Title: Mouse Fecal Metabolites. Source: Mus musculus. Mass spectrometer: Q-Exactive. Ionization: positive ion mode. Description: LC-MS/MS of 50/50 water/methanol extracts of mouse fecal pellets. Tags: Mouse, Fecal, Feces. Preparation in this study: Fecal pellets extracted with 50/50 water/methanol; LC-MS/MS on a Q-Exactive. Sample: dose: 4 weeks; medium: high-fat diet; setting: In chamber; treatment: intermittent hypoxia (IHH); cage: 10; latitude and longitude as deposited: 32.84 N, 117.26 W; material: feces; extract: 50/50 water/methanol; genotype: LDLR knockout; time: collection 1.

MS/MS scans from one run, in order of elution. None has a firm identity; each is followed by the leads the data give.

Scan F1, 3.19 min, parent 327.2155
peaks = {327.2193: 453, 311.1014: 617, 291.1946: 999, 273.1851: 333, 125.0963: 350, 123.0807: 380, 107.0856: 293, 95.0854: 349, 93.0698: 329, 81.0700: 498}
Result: Neutral losses: 2 H2O to 291.1946, 3 H2O to 273.1851. Small ions: 107.0856 C8H11+, 95.0854 C7H11+, 93.0698 C7H9+, 81.0700 C6H9+. Formula: undetermined. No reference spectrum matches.

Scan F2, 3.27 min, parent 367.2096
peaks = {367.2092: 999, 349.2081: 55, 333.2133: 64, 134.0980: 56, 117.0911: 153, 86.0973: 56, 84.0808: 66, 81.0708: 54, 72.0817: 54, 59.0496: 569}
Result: Small ions: 86.0973 C5H12N+, 84.0808 C5H10N+, 81.0708 C6H9+, 72.0817 C4H10N+, 59.0496 C3H7O+. Formula: undetermined. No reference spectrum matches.

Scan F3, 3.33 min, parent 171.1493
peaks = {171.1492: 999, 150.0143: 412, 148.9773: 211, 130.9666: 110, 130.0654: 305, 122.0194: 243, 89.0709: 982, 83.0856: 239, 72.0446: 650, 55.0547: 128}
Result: [M+H]+ of C9H18N2O; best candidate, uncertain: 3-Cyclohexyl-1,1-dimethylurea, CN(C)C(=O)NC1CCCCC1.
Possible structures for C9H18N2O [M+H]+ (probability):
  3-Cyclohexyl-1,1-dimethylurea, CN(C)C(=O)NC1CCCCC1 (0.61)
  something else (0.39)
Fragment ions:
  55.0547 = C4H7+
  72.0446 = C3H6NO+
  83.0856 = C6H11+
  89.0709 = C3H9N2O+
  171.1492 = C9H19N2O+ (precursor)
